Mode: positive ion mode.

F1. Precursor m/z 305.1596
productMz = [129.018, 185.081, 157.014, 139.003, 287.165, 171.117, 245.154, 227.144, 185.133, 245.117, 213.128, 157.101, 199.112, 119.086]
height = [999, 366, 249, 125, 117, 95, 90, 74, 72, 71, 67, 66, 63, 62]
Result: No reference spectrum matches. No formula scored well. Low-mass fragments fit 129.018 C5H5O4+. RT 515 s.

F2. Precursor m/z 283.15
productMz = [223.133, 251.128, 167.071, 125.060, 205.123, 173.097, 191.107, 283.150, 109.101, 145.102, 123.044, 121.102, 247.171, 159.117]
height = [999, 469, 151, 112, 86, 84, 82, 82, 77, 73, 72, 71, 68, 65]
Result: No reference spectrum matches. No formula scored well. Low-mass fragments fit 159.117 C12H15+, 145.102 C11H13+, 121.102 C9H13+, 109.101 C8H13+. RT 517 s.

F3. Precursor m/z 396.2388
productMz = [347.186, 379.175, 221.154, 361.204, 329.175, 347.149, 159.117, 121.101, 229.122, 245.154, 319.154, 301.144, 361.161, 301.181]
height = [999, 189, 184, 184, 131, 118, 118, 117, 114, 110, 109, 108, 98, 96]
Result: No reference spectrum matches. No formula scored well. Low-mass fragments fit 159.117 C12H15+, 121.101 C9H13+. RT 518 s.

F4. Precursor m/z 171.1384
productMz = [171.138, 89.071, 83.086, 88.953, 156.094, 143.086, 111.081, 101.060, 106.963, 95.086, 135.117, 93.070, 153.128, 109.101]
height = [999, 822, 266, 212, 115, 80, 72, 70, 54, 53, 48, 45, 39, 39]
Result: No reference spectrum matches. No formula scored well. Low-mass fragments fit 111.081 C7H11O+, 101.060 C5H9O2+, 95.086 C7H11+, 83.086 C6H11+. RT 520 s.

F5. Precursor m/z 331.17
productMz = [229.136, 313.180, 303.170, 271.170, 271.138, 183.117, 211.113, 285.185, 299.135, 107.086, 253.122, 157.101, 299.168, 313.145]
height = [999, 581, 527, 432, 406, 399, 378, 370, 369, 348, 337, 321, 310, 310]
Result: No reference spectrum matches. No formula scored well. Low-mass fragments fit 157.101 C12H13+, 107.086 C8H11+. RT 523 s.

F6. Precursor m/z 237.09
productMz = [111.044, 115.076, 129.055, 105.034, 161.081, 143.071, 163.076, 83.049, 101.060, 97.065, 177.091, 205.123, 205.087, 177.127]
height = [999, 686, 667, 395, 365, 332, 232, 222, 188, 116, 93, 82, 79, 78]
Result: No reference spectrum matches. No formula scored well. Low-mass fragments fit 161.081 C7H13O4+, 143.071 C7H11O3+, 129.055 C6H9O3+, 115.076 C6H11O2+, 111.044 C6H7O2+, 101.060 C5H9O2+, 97.065 C6H9O+, 83.049 C5H7O+. RT 524 s.

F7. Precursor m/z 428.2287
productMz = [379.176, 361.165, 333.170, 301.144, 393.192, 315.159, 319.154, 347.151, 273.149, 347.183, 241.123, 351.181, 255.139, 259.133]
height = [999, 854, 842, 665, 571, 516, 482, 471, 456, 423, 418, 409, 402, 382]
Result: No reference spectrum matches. No formula scored well. RT 524 s.

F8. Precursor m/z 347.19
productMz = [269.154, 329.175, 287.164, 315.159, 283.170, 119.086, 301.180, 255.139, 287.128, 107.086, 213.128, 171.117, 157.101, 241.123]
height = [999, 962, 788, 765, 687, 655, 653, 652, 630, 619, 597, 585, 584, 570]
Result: Reads as calcium adduct ion (CaC16H34NO2Cl+). RT 524 s.

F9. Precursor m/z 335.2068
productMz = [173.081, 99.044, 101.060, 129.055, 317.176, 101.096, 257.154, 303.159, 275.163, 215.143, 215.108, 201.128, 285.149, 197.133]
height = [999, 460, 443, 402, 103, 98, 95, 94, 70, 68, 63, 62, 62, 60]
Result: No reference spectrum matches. No formula scored well. Low-mass fragments fit 173.081 C8H13O4+, 129.055 C6H9O3+, 101.096 C6H13O+, 101.060 C5H9O2+, 99.044 C5H7O2+. RT 525 s.

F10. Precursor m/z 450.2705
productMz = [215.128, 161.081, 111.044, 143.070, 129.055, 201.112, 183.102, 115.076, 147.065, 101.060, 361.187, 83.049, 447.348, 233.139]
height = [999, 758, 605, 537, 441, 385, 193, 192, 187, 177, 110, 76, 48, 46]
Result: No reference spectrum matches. No formula scored well. Low-mass fragments fit 161.081 C7H13O4+, 147.065 C6H11O4+, 143.070 C7H11O3+, 129.055 C6H9O3+, 115.076 C6H11O2+, 111.044 C6H7O2+, 101.060 C5H9O2+, 83.049 C5H7O+. RT 526 s.

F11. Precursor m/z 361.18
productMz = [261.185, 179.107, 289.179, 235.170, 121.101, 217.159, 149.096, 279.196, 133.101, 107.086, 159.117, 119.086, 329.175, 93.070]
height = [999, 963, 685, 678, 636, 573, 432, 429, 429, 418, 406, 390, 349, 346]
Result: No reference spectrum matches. No formula scored well. Low-mass fragments fit 159.117 C12H15+, 149.096 C10H13O+, 133.101 C10H13+, 121.101 C9H13+, 119.086 C9H11+, 107.086 C8H11+, 93.070 C7H9+. RT 526 s.

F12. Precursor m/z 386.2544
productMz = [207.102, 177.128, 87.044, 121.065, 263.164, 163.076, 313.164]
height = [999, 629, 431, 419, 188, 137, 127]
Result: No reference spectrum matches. No formula scored well. Low-mass fragments fit 121.065 C8H9O+, 87.044 C4H7O2+. RT 527 s.

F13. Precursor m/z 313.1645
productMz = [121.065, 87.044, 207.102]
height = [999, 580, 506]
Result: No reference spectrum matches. No formula scored well. Low-mass fragments fit 121.065 C8H9O+, 87.044 C4H7O2+. RT 528 s.

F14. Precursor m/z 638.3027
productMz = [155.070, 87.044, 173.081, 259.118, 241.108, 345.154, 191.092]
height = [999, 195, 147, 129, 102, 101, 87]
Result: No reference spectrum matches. No formula scored well. Low-mass fragments fit 155.070 C8H11O3+, 87.044 C4H7O2+. RT 530 s.

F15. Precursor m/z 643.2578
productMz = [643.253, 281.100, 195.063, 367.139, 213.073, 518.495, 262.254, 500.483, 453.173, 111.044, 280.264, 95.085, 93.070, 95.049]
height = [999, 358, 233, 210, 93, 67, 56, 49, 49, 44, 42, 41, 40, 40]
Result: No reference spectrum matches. No formula scored well. Low-mass fragments fit 111.044 C6H7O2+, 95.085 C7H11+, 95.049 C6H7O+, 93.070 C7H9+. RT 530 s.

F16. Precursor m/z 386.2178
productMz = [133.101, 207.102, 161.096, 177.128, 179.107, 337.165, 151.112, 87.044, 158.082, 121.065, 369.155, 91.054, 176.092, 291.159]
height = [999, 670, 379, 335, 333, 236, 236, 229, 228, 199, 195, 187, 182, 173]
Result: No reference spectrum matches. No formula scored well. Low-mass fragments fit 158.082 C7H12NO3+, 151.112 C10H15O+, 133.101 C10H13+, 121.065 C8H9O+, 91.054 C7H7+, 87.044 C4H7O2+. Often a marker: 91.054 (benzyl or tropylium); isomers are possible. RT 534 s.

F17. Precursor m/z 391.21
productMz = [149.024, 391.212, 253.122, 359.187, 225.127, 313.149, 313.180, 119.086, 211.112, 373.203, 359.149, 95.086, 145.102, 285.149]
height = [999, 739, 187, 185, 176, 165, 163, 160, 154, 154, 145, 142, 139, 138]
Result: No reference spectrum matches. No formula scored well. Low-mass fragments fit 145.102 C11H13+, 119.086 C9H11+, 95.086 C7H11+. RT 535 s.

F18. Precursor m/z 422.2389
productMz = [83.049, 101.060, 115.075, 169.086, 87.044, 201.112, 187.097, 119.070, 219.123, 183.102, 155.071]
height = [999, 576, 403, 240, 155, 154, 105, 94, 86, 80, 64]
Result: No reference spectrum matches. No formula scored well. Low-mass fragments fit 155.071 C8H11O3+, 119.070 C5H11O3+, 115.075 C6H11O2+, 101.060 C5H9O2+, 87.044 C4H7O2+, 83.049 C5H7O+. RT 536 s.

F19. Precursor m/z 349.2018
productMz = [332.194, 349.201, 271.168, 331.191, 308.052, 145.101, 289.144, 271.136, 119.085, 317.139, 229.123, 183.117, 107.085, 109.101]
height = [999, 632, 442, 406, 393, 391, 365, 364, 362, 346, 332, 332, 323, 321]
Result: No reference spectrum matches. No formula scored well. Low-mass fragments fit 145.101 C11H13+, 119.085 C9H11+, 109.101 C8H13+, 107.085 C8H11+. RT 536 s.

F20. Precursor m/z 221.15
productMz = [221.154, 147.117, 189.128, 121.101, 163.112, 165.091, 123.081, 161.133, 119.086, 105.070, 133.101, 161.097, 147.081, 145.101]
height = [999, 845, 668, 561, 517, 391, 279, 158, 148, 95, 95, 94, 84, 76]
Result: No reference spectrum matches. No formula scored well. RT 537 s.

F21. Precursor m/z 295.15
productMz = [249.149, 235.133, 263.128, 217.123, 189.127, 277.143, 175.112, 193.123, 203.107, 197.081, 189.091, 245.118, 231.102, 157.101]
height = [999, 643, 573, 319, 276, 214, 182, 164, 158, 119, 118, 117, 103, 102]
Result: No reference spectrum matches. No formula scored well. Low-mass fragments fit 157.101 C12H13+. RT 539 s.

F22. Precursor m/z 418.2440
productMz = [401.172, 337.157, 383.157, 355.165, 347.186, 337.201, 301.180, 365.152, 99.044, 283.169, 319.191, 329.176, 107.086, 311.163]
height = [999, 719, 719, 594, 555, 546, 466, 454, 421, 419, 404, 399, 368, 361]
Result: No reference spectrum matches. No formula scored well. Low-mass fragments fit 107.086 C8H11+, 99.044 C5H7O2+. RT 540 s.

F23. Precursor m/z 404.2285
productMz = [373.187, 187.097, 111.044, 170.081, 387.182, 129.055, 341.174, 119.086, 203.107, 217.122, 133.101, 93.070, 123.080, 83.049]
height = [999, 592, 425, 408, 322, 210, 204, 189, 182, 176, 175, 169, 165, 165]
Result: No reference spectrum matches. No formula scored well. Low-mass fragments fit 170.081 C8H12NO3+, 133.101 C10H13+, 129.055 C6H9O3+, 119.086 C9H11+, 111.044 C6H7O2+, 93.070 C7H9+, 83.049 C5H7O+. RT 541 s.

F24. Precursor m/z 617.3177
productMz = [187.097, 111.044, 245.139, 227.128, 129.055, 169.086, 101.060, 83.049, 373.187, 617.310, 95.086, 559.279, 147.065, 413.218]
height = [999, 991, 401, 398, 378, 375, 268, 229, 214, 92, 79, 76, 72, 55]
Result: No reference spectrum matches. No formula scored well. Low-mass fragments fit 169.086 C9H13O3+, 147.065 C6H11O4+, 129.055 C6H9O3+, 111.044 C6H7O2+, 101.060 C5H9O2+, 95.086 C7H11+, 83.049 C5H7O+. RT 543 s.

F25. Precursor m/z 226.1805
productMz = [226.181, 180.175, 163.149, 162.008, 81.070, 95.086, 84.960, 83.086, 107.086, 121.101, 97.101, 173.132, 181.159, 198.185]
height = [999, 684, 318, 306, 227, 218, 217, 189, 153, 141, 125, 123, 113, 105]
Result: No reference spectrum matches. No formula scored well. Low-mass fragments fit 163.149 C12H19+, 121.101 C9H13+, 107.086 C8H11+, 97.101 C7H13+, 95.086 C7H11+, 83.086 C6H11+, 81.070 C6H9+. RT 547 s.

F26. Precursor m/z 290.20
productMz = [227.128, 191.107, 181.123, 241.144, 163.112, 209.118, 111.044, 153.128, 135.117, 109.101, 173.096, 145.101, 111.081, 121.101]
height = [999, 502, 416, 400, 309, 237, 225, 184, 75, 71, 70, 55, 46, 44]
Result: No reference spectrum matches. No formula scored well. Low-mass fragments fit 153.128 C10H17O+, 109.101 C8H13+. RT 548 s.

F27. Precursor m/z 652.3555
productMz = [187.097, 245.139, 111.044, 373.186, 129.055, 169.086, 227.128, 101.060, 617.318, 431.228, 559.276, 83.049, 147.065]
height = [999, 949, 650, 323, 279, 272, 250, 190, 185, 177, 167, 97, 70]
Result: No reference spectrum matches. No formula scored well. Low-mass fragments fit 147.065 C6H11O4+, 129.055 C6H9O3+, 111.044 C6H7O2+, 101.060 C5H9O2+, 83.049 C5H7O+. RT 548 s.

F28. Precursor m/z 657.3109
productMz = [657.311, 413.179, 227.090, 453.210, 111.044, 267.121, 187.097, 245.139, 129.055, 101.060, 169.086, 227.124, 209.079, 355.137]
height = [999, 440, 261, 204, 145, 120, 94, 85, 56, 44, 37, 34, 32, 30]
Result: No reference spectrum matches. No formula scored well. Low-mass fragments fit 129.055 C6H9O3+, 111.044 C6H7O2+, 101.060 C5H9O2+. RT 549 s.

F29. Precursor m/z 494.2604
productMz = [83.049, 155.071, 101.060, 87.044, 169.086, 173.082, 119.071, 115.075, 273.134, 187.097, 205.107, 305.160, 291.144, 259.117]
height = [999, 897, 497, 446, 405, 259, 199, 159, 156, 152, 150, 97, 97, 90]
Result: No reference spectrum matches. No formula scored well. Low-mass fragments fit 169.086 C9H13O3+, 155.071 C8H11O3+, 119.071 C5H11O3+, 115.075 C6H11O2+, 101.060 C5H9O2+, 87.044 C4H7O2+, 83.049 C5H7O+. RT 550 s.

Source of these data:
Source given for the study: environmental samples
Acquired on: Q Exactive
Setting: coral reef, Moorea
Extract: solid-phase extraction (PPL)
Material: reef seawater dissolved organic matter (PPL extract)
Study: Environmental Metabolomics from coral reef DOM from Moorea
